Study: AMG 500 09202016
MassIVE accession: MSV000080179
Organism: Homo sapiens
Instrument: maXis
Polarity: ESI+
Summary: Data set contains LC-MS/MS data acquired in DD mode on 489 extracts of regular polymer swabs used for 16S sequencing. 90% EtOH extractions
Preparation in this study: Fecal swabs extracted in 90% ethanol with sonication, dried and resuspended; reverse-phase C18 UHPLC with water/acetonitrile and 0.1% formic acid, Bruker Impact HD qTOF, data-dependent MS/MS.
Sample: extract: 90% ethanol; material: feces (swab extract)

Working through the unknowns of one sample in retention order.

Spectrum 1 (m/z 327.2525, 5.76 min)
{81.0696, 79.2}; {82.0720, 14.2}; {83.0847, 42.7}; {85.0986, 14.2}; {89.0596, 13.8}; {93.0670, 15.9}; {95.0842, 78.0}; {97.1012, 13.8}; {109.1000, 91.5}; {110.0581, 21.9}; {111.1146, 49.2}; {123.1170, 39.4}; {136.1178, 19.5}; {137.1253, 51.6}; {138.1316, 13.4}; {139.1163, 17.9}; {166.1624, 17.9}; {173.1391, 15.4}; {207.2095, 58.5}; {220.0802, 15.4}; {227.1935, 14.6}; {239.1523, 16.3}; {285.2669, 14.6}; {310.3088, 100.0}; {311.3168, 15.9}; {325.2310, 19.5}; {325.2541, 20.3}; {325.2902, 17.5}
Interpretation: Best ion formula, uncertain: C19H35O4+. Some main peaks are unassigned, so the spectrum may be mixed.

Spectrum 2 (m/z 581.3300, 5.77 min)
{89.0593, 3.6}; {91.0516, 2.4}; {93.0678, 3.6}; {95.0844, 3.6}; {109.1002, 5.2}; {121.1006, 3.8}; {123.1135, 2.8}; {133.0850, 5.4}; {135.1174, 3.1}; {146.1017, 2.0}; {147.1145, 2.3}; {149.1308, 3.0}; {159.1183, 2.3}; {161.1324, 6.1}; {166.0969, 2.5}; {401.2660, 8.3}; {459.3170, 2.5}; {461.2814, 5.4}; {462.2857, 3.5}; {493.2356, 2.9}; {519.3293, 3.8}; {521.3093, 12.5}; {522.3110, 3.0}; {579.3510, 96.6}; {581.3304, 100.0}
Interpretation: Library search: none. No confident formula. Low-mass fragments fit 133.0850 C6H13O3+, 109.1002 C8H13+.

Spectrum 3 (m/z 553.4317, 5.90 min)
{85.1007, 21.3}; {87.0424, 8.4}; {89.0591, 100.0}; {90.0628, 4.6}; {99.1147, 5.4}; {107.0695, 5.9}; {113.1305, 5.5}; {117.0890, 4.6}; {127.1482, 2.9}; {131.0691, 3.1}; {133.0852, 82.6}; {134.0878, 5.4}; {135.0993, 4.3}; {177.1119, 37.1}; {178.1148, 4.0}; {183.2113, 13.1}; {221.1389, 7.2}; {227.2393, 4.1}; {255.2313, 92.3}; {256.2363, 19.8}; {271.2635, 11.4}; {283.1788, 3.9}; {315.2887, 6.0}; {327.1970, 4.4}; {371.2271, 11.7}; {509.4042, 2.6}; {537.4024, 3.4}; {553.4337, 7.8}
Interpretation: Likely formula C29H60O9 ([M+H]+, ion C29H61O9+). Likely class: Organooxygen compounds. Confidence 0.86.
Structure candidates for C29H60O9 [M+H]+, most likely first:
CCCCCCCCCCCCCOCCOCCOCCOCCOCCOCCOCCOCCO 0.28
none of these 0.72
Peak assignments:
85.1007: C6H13+
89.0591: C4H9O2+
107.0695: C4H11O3+
133.0852: C6H13O3+
177.1119: C8H17O4+
255.2313: C16H31O2+
315.2887: C19H39O3+
371.2271: C16H35O9+ loss of C13H26
553.4337: C29H61O9+ (precursor)

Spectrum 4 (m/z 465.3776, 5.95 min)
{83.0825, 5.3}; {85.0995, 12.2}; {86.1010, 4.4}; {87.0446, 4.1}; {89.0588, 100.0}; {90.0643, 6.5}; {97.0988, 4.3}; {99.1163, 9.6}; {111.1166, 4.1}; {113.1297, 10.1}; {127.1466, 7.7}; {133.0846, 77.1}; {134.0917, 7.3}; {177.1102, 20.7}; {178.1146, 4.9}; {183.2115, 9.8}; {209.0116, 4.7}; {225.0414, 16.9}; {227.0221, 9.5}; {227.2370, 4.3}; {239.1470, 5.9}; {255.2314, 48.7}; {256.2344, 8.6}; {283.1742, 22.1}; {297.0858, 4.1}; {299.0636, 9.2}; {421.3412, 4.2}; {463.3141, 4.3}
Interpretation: Likely formula C25H52O7 ([M+H]+, ion C25H53O7+). Likely class: Organooxygen compounds. A better scan would help confirm this. Confidence 0.92.
Structure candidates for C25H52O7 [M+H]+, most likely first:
CCCCCCCCCCCCCOCCOCCOCCOCCOCCOCCO 0.30
CC(C)CCCCCCCCCCOCCOCCOCCOCCOCCOCCO 0.04
none of these 0.66
Peak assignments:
87.0446: C4H7O2+
99.1163: C7H15+
111.1166: C8H15+
127.1466: C9H19+
239.1470: C10H23O6+
255.2314: C16H31O2+
283.1742: C12H27O7+ loss of C13H26

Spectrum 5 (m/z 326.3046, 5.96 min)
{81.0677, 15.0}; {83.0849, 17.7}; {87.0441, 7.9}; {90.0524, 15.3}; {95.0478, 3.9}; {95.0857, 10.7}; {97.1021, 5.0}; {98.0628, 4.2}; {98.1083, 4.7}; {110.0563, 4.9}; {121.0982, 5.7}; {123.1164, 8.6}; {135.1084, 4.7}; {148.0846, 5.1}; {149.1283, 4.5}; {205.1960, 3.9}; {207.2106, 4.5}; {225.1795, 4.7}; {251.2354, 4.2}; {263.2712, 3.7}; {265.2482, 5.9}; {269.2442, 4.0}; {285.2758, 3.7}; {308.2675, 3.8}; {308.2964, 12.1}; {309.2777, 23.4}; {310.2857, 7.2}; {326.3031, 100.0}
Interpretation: Composition C20H40NO2+; not identified further.

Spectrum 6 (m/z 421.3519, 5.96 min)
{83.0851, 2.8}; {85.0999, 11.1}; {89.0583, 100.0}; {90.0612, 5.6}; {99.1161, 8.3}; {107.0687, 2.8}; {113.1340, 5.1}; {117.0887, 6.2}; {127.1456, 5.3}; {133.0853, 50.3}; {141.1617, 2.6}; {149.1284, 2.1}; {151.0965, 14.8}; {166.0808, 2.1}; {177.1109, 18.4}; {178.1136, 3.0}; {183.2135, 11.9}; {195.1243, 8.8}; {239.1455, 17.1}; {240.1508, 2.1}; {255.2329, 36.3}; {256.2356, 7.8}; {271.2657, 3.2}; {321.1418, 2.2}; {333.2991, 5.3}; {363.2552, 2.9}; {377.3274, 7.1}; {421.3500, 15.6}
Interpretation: Likely formula C23H48O6 ([M+H]+, ion C23H49O6+). A better scan would help confirm this. Confidence 0.76.
Structure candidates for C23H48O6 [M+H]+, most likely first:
2-[2-[2-[2-(2-tridecoxyethoxy)ethoxy]ethoxy]ethoxy]ethanol, CCCCCCCCCCCCCOCCOCCOCCOCCOCCO 0.10
none of these 0.90
Peak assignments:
85.0999: C6H13+
99.1161: C7H15+
151.0965: C6H15O4+
333.2991: C19H41O4+ loss of C4H8O2
421.3500: C23H49O6+ (precursor)

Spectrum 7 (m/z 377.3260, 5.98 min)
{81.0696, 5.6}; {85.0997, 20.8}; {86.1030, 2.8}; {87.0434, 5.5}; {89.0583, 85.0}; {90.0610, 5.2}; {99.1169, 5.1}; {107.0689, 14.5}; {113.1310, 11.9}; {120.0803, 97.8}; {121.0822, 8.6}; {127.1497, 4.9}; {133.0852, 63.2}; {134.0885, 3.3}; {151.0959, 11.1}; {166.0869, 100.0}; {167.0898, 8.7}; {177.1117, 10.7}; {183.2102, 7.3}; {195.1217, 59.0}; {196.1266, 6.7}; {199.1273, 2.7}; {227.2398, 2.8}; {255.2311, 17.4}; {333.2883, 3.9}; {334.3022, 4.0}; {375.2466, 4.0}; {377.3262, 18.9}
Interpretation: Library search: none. No confident formula. Low-mass fragments fit 151.0959 C6H15O4+, 133.0852 C6H13O3+, 120.0803 C8H10N+, 99.1169 C7H15+, 87.0434 C4H7O2+, 81.0696 C6H9+. Possible markers: 133.0852 (polyethylene glycol unit), 120.0803 (phenylalanine immonium).

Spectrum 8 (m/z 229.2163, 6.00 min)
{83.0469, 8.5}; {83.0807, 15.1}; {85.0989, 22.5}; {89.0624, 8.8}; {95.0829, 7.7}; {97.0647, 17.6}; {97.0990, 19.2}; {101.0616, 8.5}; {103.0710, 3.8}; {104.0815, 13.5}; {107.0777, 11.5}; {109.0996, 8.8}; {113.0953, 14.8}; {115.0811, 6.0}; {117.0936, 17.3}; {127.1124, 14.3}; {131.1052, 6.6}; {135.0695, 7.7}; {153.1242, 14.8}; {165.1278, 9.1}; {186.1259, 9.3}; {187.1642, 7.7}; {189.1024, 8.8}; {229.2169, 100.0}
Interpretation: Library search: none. No confident formula. Low-mass fragments fit 113.0953 C7H13O+.

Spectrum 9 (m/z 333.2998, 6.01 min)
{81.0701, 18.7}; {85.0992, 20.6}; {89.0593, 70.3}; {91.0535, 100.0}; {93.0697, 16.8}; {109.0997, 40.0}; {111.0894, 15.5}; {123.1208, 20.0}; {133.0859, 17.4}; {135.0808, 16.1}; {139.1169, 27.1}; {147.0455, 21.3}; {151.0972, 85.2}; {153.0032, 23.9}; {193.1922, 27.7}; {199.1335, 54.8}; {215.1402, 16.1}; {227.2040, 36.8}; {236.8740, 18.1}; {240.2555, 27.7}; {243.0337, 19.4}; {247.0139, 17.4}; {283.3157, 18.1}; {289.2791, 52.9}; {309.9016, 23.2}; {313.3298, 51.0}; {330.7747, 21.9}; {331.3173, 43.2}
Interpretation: Composition C19H41O4+; not identified further. A better scan would help confirm this.

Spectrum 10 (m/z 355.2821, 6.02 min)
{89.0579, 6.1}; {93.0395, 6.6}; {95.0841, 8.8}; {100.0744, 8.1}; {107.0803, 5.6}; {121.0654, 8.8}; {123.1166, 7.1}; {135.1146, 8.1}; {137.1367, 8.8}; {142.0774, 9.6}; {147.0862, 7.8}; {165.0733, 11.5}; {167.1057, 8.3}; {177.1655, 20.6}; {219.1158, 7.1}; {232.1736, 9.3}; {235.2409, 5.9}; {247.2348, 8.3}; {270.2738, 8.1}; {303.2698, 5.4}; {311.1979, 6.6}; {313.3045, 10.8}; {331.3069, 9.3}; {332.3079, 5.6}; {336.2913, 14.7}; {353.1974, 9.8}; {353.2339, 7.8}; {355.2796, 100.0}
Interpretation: Best ion formula, uncertain: C19H40NaO4+. This ion alone may not settle the call.

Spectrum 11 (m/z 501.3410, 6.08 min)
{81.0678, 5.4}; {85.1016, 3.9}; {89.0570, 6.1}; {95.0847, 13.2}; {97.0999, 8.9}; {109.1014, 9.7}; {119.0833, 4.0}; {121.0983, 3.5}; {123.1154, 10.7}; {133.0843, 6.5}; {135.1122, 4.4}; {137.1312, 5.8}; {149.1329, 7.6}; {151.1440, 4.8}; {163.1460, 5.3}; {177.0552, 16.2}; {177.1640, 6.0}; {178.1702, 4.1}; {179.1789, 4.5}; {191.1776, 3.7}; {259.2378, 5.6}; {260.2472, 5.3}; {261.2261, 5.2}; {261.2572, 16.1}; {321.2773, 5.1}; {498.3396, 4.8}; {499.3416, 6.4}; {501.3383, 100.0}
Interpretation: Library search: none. No confident formula. Mass differences fit C6H12O6 to 321.2773. Low-mass fragments fit 137.1312 C10H17+, 135.1122 C5H15N2O2+, 95.0847 C7H11+.

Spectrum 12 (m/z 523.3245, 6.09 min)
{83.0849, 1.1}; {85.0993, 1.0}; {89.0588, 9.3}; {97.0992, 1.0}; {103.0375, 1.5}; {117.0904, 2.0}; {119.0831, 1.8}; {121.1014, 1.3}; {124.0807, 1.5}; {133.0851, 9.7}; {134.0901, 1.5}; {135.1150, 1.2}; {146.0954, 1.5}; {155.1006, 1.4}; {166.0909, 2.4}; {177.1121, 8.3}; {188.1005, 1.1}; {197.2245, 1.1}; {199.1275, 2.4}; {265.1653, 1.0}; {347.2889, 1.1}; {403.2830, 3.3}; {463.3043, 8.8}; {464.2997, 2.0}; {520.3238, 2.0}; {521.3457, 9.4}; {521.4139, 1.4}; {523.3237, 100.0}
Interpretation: Likely formula C27H48O8 ([M+Na]+, ion C27H48NaO8+). A better scan would help confirm this. Confidence 0.73.
Structure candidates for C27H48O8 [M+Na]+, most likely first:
2,3-diacetyloxypropyl 12-acetyloxyoctadecanoate, CCCCCCC(CCCCCCCCCCC(=O)OCC(COC(C)=O)OC(C)=O)OC(C)=O 0.31
CCCCCCCC(CCCCCCCCCC(=O)OCC(COC(C)=O)OC(C)=O)OC(C)=O 0.03
none of these 0.66
Peak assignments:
83.0849: C6H11+
103.0375: C4H7O3+
117.0904: C6H13O2+
121.1014: C9H13+
197.2245: C14H29+
347.2889: C21H40NaO2+ loss of C6H8O6
403.2830: C25H39O4+ loss of C2H9NaO4
463.3043: C27H43O6+ loss of H5NaO2
523.3237: C27H48NaO8+ (precursor)

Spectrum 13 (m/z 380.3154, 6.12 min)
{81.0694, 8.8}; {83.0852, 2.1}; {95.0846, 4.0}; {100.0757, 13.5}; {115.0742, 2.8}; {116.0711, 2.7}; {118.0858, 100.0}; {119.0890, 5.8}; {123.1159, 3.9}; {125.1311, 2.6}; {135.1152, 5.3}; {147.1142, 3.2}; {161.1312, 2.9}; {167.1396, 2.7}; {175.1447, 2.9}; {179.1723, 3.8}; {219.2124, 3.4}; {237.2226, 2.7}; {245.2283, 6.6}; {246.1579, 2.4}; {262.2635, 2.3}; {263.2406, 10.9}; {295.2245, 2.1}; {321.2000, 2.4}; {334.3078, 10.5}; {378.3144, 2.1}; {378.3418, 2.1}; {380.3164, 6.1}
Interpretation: Likely formula C23H41NO3 ([M+H]+, ion C23H42NO3+). Confidence 0.93.
Peak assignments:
81.0694: C6H9+
95.0846: C7H11+
100.0757: C5H10NO+
118.0858: C5H12NO2+
135.1152: C10H15+
334.3078: C22H40NO+ loss of CH2O2
380.3164: C23H42NO3+ (precursor)

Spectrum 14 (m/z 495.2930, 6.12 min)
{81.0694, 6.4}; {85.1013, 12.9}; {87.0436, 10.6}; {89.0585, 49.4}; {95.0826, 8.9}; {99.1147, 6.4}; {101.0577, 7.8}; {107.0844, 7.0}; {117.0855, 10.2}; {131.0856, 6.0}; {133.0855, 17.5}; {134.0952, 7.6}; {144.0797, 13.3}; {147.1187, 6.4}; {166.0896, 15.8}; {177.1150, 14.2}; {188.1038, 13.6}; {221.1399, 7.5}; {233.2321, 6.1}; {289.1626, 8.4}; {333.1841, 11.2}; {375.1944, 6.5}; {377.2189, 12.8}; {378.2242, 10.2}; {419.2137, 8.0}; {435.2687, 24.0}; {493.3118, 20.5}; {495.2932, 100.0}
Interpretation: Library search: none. No confident formula. Mass differences fit C2H4O2 to 435.2687. Low-mass fragments fit 144.0797 C10H10N+, 134.0952 C9H12N+, 133.0855 C6H13O3+, 107.0844 C8H11+, 87.0436 C4H7O2+, 85.1013 C6H13+, 81.0694 C6H9+. Possible markers: 133.0855 (polyethylene glycol unit).

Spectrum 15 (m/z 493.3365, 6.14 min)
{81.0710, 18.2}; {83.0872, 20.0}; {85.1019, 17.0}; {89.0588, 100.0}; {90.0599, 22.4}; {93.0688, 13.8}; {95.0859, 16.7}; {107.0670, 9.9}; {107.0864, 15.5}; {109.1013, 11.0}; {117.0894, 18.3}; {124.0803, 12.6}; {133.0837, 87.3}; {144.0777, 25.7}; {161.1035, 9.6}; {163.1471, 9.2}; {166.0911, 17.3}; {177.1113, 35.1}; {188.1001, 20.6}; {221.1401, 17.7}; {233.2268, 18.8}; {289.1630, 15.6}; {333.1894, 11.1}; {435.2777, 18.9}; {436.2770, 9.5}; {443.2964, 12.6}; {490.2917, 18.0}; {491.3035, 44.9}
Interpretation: Best ion formula, uncertain: C25H49O9+.

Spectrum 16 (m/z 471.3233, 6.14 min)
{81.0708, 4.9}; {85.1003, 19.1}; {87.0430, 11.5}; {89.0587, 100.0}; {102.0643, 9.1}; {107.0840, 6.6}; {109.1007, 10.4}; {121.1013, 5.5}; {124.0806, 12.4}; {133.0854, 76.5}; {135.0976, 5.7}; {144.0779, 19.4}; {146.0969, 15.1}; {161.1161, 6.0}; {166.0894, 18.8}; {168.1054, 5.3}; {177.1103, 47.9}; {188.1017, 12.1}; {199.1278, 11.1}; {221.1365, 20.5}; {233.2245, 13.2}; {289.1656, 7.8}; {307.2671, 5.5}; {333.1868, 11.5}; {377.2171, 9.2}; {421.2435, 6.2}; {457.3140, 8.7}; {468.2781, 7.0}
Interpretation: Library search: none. No confident formula. Low-mass fragments fit 161.1161 C8H17O3+, 133.0854 C6H13O3+, 109.1007 C8H13+, 89.0587 C4H9O2+, 87.0430 C4H7O2+, 85.1003 C6H13+. Possible markers: 133.0854 (polyethylene glycol unit), 89.0587 (polyethylene glycol unit).

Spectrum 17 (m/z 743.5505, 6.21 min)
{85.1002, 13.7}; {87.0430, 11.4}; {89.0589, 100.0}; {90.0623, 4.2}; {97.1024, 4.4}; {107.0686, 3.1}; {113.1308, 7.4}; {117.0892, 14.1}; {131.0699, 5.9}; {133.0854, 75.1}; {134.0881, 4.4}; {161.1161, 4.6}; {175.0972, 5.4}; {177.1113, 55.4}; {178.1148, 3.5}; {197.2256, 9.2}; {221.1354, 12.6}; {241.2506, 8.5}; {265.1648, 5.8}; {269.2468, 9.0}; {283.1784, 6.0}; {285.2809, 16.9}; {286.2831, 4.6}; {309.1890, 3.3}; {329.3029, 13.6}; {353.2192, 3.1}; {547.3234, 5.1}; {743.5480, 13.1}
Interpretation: [M+H]+ of C38H78O13; a weak lead is CCCCCCCCCCCCCCOCCOCCOCCOCCOCCOCCOCCOCCOCCOCCOCCOCCO or something close to it. Likely class: Organooxygen compounds. Confidence 0.51.
Structure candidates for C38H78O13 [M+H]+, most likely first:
CCCCCCCCCCCCCCOCCOCCOCCOCCOCCOCCOCCOCCOCCOCCOCCOCCO 0.38
none of these 0.62
Peak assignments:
85.1002: C6H13+
87.0430: C4H7O2+
89.0589: C4H9O2+
131.0699: C6H11O3+
133.0854: C6H13O3+
161.1161: C8H17O3+
177.1113: C8H17O4+
197.2256: C14H29+
241.2506: C16H33O+
269.2468: C17H33O2+
329.3029: C20H41O3+
743.5480: C38H79O13+ (precursor)

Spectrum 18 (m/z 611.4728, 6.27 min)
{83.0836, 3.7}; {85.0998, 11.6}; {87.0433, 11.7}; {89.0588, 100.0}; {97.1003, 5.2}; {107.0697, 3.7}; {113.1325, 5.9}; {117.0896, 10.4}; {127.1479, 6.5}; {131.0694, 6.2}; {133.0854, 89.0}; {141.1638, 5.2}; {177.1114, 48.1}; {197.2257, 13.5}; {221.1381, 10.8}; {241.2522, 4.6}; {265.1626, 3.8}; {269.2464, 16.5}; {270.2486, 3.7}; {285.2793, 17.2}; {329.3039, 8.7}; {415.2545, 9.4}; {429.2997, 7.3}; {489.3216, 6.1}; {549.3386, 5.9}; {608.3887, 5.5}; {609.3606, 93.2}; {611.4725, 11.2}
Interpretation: [M+H]+ of C32H66O10; a weak lead is CCCCCCCCCCCCCCOCCOCCOCCOCCOCCOCCOCCOCCOCCO or something close to it. Likely class: Organooxygen compounds. Confidence 0.51.
Structure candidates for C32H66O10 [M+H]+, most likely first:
CCCCCCCCCCCCCCOCCOCCOCCOCCOCCOCCOCCOCCOCCO 0.40
none of these 0.60
Peak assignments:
85.0998: C6H13+
87.0433: C4H7O2+
89.0588: C4H9O2+
97.1003: C7H13+
113.1325: C8H17+
117.0896: C6H13O2+
127.1479: C9H19+
131.0694: C6H11O3+
133.0854: C6H13O3+
141.1638: C10H21+
177.1114: C8H17O4+
197.2257: C14H29+
221.1381: C10H21O5+
241.2522: C16H33O+
269.2464: C17H33O2+
329.3039: C20H41O3+
611.4725: C32H67O10+ (precursor)

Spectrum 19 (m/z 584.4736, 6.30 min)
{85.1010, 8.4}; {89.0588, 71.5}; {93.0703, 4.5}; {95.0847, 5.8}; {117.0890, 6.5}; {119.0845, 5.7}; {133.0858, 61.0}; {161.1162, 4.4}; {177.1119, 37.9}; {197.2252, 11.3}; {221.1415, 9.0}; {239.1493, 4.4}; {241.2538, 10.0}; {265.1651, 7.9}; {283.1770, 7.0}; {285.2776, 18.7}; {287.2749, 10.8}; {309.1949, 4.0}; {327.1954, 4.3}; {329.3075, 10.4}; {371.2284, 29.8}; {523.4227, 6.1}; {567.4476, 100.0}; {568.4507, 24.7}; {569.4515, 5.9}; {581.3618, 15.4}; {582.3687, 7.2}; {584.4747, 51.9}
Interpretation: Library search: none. No confident formula. Low-mass fragments fit 133.0858 C6H13O3+, 119.0845 C9H11+, 95.0847 C7H11+, 89.0588 C4H9O2+, 85.1010 C6H13+. Possible markers: 133.0858 (polyethylene glycol unit), 89.0588 (polyethylene glycol unit).
